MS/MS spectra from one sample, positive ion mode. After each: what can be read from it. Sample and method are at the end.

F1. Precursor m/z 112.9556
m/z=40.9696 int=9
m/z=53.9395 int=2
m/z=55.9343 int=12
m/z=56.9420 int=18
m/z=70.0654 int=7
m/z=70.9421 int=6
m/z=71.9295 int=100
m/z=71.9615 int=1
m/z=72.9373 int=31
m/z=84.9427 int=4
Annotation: Reads as inorganic or metal-containing ion.

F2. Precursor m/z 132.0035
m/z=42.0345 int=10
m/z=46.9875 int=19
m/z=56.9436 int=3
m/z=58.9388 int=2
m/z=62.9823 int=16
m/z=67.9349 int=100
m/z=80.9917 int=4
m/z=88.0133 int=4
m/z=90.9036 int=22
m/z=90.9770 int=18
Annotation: Reads as inorganic or metal-containing ion.

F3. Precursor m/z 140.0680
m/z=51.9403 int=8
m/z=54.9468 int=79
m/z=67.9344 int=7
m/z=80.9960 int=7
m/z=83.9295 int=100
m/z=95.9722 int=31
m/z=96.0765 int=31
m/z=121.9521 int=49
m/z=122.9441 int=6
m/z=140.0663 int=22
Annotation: Best ion formula, uncertain: C5H11NNaO2+. The call may need more than this one scan. Much of the strong signal is not assigned to this ion.

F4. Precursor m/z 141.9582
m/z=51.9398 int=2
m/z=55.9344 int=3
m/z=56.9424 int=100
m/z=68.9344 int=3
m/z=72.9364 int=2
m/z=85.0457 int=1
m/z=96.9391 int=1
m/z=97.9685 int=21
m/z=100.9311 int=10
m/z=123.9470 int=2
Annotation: Reads as inorganic or metal-containing ion.

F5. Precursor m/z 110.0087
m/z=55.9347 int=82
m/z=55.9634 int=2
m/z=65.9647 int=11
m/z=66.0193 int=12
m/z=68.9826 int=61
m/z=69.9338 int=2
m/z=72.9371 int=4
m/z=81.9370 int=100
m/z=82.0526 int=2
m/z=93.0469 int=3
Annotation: Reads as inorganic or metal-containing ion.

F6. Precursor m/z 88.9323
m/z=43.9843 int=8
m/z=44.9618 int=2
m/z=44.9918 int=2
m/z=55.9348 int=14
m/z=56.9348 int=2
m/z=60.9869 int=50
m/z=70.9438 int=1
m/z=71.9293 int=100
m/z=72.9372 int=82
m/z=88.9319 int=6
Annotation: Reads as inorganic or metal-containing ion.

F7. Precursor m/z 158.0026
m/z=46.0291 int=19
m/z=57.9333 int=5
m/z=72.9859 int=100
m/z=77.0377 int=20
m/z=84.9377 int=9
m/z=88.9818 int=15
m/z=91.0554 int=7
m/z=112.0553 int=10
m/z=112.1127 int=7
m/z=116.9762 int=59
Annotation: Reads as inorganic or metal-containing ion.

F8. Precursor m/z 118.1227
m/z=44.0500 int=80 annotation=C2H6N+
m/z=45.0340 int=36 annotation=C2H5O+
m/z=58.0653 int=87 annotation=C3H8N+
m/z=59.0732 int=100
m/z=71.9297 int=12
m/z=72.0807 int=74 annotation=C4H10N+
m/z=72.9373 int=22
m/z=74.0970 int=13 annotation=C4H12N+
m/z=100.1120 int=32 annotation=C6H14N+
m/z=118.1219 int=26 annotation=C6H16NO+ precursor
Annotation: Likely N,N-Diethylethanolamine, CCN(CC)CCO (C6H15NO, [M+H]+). Likely class: Organonitrogen compounds.
Candidates for C6H15NO [M+H]+, with the chance of each: N,N-Diethylethanolamine, CCN(CC)CCO: 0.79 | none of these: 0.21

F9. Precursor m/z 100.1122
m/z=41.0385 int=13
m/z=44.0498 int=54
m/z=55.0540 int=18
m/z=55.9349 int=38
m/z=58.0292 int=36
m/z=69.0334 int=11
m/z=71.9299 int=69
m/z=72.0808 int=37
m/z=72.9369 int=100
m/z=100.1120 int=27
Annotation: C6H14N+; most likely C6H13N as [M+H]+. No structure assigned. Much of the strong signal is not assigned to this ion.

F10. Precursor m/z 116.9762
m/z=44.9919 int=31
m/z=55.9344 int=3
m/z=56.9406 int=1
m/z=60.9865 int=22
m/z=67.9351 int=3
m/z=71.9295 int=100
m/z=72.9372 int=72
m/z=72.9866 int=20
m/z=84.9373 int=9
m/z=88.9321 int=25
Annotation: Reads as inorganic or metal-containing ion.

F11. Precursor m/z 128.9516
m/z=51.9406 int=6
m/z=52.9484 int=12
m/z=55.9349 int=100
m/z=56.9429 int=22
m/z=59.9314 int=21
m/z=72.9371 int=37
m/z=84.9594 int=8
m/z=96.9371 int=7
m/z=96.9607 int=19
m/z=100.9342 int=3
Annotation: Reads as inorganic or metal-containing ion.

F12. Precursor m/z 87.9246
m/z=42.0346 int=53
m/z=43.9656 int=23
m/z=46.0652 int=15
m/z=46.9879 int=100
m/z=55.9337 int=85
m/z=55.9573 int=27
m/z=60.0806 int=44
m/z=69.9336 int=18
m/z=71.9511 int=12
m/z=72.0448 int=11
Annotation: Reads as inorganic or metal-containing ion.

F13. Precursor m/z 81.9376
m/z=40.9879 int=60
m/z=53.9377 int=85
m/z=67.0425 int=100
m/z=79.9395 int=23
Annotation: Reads as inorganic or metal-containing ion.

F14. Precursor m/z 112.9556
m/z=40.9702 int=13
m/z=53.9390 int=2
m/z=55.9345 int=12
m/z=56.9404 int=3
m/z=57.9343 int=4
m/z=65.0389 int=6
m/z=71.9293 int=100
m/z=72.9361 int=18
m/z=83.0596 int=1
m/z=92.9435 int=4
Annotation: Reads as inorganic or metal-containing ion.

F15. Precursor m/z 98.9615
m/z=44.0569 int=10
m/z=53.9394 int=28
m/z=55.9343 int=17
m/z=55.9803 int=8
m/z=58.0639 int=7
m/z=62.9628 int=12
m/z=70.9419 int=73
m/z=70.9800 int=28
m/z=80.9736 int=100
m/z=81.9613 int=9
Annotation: Reads as inorganic or metal-containing ion.

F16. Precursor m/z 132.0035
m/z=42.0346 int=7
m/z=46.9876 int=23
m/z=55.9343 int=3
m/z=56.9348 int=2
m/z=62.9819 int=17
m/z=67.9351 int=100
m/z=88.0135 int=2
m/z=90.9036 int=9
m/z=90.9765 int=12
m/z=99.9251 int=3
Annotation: Reads as inorganic or metal-containing ion.

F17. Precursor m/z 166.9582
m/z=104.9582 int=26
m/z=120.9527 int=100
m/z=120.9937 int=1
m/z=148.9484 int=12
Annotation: Reads as inorganic or metal-containing ion.

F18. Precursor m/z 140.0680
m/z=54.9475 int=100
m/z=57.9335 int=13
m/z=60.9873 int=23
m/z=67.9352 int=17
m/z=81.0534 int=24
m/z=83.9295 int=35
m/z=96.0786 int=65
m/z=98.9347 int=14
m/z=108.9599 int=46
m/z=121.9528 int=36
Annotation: Best ion formula, uncertain: C5H11NNaO2+. The call may need more than this one scan. Much of the strong signal is not assigned to this ion.

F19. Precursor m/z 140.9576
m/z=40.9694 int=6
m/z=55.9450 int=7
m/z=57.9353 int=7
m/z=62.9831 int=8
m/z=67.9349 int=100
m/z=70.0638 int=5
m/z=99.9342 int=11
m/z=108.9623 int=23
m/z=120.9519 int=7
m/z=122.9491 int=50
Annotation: Reads as inorganic or metal-containing ion.

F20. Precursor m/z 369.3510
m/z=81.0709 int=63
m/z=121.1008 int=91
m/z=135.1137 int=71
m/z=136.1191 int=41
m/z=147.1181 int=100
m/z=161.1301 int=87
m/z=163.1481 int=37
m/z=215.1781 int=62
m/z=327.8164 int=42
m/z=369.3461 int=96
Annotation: Low-mass fragments fit 163.1481 C12H19+, 121.1008 C9H13+.

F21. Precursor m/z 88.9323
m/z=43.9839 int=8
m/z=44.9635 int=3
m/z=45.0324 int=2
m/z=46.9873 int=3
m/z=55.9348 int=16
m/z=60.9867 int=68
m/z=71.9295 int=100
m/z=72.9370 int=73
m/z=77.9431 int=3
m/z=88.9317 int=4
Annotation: Reads as inorganic or metal-containing ion.

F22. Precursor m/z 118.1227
m/z=44.0500 int=94 annotation=C2H6N+
m/z=45.0338 int=33 annotation=C2H5O+
m/z=46.0652 int=9 annotation=C2H8N+
m/z=58.0648 int=53 annotation=C3H8N+
m/z=59.0732 int=100
m/z=72.0809 int=56 annotation=C4H10N+
m/z=72.9377 int=31
m/z=74.0962 int=24 annotation=C4H12N+
m/z=100.1117 int=40 annotation=C6H14N+
m/z=118.1222 int=25 annotation=C6H16NO+ precursor
Annotation: Likely N,N-Diethylethanolamine, CCN(CC)CCO (C6H15NO, [M+H]+). Likely class: Organonitrogen compounds.
Candidates for C6H15NO [M+H]+, with the chance of each: N,N-Diethylethanolamine, CCN(CC)CCO: 0.79 | none of these: 0.21

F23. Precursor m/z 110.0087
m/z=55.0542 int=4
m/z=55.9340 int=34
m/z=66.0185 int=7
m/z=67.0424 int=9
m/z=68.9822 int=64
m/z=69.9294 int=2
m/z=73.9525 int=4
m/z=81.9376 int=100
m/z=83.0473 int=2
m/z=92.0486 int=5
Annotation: Reads as inorganic or metal-containing ion.

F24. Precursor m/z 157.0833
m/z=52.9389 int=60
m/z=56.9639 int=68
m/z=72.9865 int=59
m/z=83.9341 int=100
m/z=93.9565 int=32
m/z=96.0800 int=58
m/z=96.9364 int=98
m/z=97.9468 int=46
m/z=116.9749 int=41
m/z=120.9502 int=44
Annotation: Reads as inorganic or metal-containing ion. This scan alone may not settle the call.

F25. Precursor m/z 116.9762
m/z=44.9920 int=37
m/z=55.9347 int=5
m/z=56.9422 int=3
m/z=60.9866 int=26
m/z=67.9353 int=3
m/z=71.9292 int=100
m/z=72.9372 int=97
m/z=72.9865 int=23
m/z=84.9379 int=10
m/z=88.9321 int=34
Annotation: Reads as inorganic or metal-containing ion.

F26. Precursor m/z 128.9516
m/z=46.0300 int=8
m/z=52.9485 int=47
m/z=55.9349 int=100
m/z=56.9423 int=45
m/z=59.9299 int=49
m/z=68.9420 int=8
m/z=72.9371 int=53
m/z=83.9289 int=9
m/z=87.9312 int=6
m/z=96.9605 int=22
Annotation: Reads as inorganic or metal-containing ion.

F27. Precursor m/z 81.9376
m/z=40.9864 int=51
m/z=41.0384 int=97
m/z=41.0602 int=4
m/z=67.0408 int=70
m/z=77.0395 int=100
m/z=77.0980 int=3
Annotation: Reads as inorganic or metal-containing ion. This scan alone may not settle the call.

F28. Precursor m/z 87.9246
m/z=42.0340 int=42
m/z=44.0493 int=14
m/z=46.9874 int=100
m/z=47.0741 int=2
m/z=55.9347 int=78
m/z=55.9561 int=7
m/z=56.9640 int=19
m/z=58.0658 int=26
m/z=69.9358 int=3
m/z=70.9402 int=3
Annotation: Reads as inorganic or metal-containing ion.

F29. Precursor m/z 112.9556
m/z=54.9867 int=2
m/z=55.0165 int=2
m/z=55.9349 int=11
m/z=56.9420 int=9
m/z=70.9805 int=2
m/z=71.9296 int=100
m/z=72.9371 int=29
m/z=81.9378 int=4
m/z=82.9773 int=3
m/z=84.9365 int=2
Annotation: Reads as inorganic or metal-containing ion.

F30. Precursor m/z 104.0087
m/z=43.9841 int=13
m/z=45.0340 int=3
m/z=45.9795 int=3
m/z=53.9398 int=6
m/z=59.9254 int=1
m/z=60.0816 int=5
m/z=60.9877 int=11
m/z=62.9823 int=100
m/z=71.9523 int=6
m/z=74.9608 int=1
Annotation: Reads as inorganic or metal-containing ion.

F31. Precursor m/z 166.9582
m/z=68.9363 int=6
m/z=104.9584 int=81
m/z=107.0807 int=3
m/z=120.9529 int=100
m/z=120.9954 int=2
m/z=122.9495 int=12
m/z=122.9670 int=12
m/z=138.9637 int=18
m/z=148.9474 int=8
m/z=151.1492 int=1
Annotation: Reads as inorganic or metal-containing ion.

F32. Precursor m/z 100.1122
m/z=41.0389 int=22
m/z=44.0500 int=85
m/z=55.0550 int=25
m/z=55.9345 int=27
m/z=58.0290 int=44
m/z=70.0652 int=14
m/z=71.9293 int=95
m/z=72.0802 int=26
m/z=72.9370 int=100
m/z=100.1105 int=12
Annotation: C6H14N+; most likely C6H13N as [M+H]+. No structure assigned. Much of the strong signal is not assigned to this ion.

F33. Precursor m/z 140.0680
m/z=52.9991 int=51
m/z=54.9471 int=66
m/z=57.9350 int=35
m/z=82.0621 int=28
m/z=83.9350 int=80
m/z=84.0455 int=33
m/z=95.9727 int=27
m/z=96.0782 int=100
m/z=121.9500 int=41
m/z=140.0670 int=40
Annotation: Best ion formula, uncertain: C5H11NNaO2+. The call may need more than this one scan. Much of the strong signal is not assigned to this ion.

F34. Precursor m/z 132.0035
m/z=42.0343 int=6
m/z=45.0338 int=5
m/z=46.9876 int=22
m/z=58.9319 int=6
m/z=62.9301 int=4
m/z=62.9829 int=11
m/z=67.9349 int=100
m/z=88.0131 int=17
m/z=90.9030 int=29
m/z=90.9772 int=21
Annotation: Reads as inorganic or metal-containing ion.

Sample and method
Species: Homo sapiens
Acquired on: 6545 Q-TOF LC/MS
Study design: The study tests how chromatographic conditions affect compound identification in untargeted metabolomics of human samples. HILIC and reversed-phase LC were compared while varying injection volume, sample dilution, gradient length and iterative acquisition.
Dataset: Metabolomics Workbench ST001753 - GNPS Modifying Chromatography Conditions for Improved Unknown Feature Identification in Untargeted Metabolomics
